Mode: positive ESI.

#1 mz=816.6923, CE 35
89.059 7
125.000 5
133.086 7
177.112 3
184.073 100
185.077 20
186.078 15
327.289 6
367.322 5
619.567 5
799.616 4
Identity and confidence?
Best ion formula, uncertain: C46H95N3O6P+. Another ion of the same compound would help confirm this. Estimated probability 0.72. The spectrum may be mixed. Elutes at 9.0 min.
Peaks:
125.000 C2H6O4P+
184.073 C5H15NO4P+
327.289 C20H39O3+

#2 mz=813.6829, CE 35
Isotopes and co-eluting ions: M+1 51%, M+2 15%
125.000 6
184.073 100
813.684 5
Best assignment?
Probably SM 42:2;O2, C47H93N2O6P, as [M+H]+. Estimated probability 0.86. Elutes at 8.9 min.
Peaks:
125.000 C2H6O4P+
184.073 C5H15NO4P+
813.684 C47H94N2O6P+ (precursor)

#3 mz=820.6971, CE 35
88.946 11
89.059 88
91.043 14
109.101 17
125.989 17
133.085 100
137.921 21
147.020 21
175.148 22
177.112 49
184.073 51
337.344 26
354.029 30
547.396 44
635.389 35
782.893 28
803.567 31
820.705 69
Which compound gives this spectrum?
Low-mass fragments fit 109.101 C8H13+, 89.059 C4H9O2+. No formula scored well. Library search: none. Elutes at 9.0 min.

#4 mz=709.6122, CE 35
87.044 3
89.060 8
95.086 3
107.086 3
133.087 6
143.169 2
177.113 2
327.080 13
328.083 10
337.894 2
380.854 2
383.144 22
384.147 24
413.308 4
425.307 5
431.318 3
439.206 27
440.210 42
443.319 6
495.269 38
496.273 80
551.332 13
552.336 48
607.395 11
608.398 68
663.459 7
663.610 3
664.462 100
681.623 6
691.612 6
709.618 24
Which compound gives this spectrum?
Best ion formula, uncertain: C47H81O4+. Another ion of the same compound would help confirm this. Much of the strong signal is not assigned to this ion. The spectrum may be mixed. Elutes at 9.0 min.

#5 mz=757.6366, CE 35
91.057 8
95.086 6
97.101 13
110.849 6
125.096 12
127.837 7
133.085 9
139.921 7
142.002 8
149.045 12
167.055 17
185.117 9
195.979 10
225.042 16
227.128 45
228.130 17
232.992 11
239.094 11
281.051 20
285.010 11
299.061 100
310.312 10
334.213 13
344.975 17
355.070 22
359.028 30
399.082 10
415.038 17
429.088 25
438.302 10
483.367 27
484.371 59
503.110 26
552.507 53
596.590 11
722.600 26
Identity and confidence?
Low-mass fragments fit 125.096 C8H13O+, 97.101 C7H13+, 95.086 C7H11+. No formula scored well. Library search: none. The spectrum may be mixed. Elutes at 9.0 min.

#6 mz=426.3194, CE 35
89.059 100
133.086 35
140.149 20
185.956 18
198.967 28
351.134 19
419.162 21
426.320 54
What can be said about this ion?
Best ion formula, uncertain: C24H44NO5+. This scan alone may not settle the call. Estimated probability 0.82. Elutes at 8.9 min.

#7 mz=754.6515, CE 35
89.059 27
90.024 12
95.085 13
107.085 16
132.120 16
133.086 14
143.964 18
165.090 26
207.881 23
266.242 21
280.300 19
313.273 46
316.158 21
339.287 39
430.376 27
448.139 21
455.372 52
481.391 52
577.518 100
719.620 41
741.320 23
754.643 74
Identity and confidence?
Low-mass fragments fit 107.085 C8H11+, 95.085 C7H11+, 89.059 C4H9O2+. No formula scored well. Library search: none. Elutes at 9.0 min.

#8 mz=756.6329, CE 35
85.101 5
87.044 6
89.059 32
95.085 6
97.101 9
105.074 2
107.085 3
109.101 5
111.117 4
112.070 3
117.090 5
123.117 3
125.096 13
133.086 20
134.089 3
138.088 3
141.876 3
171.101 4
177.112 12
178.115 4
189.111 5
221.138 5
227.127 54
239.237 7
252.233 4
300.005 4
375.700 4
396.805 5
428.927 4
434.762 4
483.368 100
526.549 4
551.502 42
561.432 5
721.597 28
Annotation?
Best ion formula, uncertain: C44H86NO8+. The spectrum may be mixed. Elutes at 9.0 min.
Peaks:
85.101 C6H13+
87.044 C4H7O2+
95.085 C7H11+
97.101 C7H13+
109.101 C8H13+
111.117 C8H15+
117.090 C6H13O2+
125.096 C8H13O+
171.101 C9H15O3+
189.111 C9H17O4+
227.127 C12H19O4+
239.237 C16H31O+
483.368 C28H51O6+
551.502 C35H67O4+
721.597 C44H81O7+ (loss of H2O + NH3)

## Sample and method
Source: Homo sapiens
MS platform: Obitrap ID-X Tribrid
Run details: material: tibial bone; time: 219 days post-mortem; clinical group: deceased body donor; decomposition stage: Skeletonised; method: reversed-phase C18, positive ESI, lipidomics
Project: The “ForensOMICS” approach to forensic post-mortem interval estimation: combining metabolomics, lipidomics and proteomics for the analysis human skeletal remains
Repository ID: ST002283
